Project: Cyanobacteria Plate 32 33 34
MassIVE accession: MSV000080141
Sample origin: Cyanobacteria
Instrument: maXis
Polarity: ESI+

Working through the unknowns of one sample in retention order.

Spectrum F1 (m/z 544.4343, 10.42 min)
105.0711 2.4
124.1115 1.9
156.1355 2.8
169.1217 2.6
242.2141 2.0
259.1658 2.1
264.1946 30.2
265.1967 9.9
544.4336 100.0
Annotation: Ion formula probably C32H59NNaO4+. Another ion of the same compound would help confirm this.
Peak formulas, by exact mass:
544.4336 C32H59NNaO4+ precursor
259.1658 C15H24NaO2+
169.1217 C10H17O2+
124.1115 C8H14N+

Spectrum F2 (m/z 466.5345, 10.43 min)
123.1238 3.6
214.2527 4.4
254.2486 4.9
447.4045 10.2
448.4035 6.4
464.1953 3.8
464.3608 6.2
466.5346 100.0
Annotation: Ion formula probably C32H68N+.

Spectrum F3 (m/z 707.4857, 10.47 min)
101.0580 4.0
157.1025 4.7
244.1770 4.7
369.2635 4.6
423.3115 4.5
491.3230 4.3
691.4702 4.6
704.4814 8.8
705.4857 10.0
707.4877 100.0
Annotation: Unknown.

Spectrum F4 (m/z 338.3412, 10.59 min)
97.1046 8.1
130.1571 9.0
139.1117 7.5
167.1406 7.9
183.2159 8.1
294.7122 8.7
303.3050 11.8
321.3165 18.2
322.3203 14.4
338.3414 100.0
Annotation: Ion C22H44NO+, likely [M+H]+ of C22H43NO; structure open.
Candidates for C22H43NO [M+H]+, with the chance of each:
1-aminodocos-13-en-5-one, CCCCCCCCC=CCCCCCCCC(=O)CCCCN (0.14)
something else (0.86)
Peak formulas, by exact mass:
338.3414 C22H44NO+ precursor
321.3165 C22H41O+ (NH3 lost)
303.3050 C22H39+ (H2O + NH3 lost)
139.1117 C9H15O+

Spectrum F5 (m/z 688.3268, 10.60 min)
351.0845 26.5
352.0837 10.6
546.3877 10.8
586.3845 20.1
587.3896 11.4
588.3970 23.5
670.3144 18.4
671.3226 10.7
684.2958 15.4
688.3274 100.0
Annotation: Precursor loses H2O to 670.3144.

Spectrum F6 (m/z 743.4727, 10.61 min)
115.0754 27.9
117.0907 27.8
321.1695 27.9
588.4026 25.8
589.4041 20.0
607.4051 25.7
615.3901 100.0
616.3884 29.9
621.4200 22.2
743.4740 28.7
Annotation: Unknown.

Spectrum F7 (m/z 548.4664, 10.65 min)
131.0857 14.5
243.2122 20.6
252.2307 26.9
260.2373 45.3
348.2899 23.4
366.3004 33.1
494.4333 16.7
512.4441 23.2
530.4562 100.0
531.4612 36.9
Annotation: Tentatively the lipid Cer 34:4;O3 (C34H61NO4, [M+H]+).
Peak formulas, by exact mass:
530.4562 C34H60NO3+ (H2O lost)
512.4441 C34H58NO2+ (2 H2O lost)
494.4333 C34H56NO+ (3 H2O lost)
366.3004 C22H40NO3+
348.2899 C22H38NO2+
260.2373 C18H30N+
252.2307 C16H30NO+
243.2122 C18H27+
131.0857 C10H11+

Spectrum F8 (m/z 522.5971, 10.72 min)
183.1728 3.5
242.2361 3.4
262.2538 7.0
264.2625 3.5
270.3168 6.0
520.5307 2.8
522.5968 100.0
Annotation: Ion formula C36H76N+; adduct and structure open.

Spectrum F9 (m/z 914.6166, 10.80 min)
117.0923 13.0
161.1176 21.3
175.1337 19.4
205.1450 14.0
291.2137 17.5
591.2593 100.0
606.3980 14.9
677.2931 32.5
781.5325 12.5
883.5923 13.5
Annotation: By mass alone: 161.1176 C8H17O3+.

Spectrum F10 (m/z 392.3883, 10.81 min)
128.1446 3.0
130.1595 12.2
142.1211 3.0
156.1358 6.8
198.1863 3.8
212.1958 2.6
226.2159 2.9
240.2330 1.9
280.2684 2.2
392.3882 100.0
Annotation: [M+H]+ of C26H49NO; a weak lead is N-octyloctadeca-9,12-dienamide, CCCCCC=CCC=CCCCCCCCC(=O)NCCCCCCCC or something close to it.

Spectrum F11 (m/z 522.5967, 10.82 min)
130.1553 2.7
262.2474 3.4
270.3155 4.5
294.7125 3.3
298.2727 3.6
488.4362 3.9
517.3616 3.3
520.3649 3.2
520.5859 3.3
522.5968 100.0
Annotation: Ion formula probably C36H76N+.

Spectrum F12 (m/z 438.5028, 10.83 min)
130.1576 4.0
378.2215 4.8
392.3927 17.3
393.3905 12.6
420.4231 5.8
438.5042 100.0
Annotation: Ion formula probably C30H64N+.

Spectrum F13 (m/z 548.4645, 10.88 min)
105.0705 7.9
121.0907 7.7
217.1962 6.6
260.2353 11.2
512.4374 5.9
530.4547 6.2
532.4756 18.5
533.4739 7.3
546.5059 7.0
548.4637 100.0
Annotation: Ion formula C32H63NNaO4+; adduct and structure open. Another ion of the same compound would help confirm this.

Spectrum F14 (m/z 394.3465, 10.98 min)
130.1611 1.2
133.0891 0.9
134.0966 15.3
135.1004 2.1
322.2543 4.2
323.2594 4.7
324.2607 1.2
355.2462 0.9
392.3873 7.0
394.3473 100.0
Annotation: Likely DODPA, CC(C)(C)CC(C)(C)c1ccc(Nc2ccc(C(C)(C)CC(C)(C)C)cc2)cc1 (C28H43N, [M+H]+). Class: Benzene and substituted derivatives. This scan alone may not settle the call.
Candidates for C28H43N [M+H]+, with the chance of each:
DODPA, CC(C)(C)CC(C)(C)c1ccc(Nc2ccc(C(C)(C)CC(C)(C)C)cc2)cc1 (0.76)
CCC(C)CC(C)(C)c1ccc(Nc2ccc(C(C)(C)CC(C)(C)C)cc2)cc1 (0.07)
something else (0.17)
Peak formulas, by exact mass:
394.3473 C28H44N+ precursor
323.2594 C23H33N+•
322.2543 C23H32N+ (piece *C(C)(C)c1ccc(Nc2ccc(C(C)(C)CC(C)(C)C)cc2)cc1)
134.0966 C9H12N+

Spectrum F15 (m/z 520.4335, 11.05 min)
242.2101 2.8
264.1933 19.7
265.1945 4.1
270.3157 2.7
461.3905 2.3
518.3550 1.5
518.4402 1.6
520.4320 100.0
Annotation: Ion C30H59NNaO4+, likely [M+Na]+ of C30H59NO4; structure open.
Peak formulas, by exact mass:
520.4320 C30H59NNaO4+ precursor
270.3157 C18H40N+
264.1933 C14H27NNaO2+
242.2101 C14H28NO2+
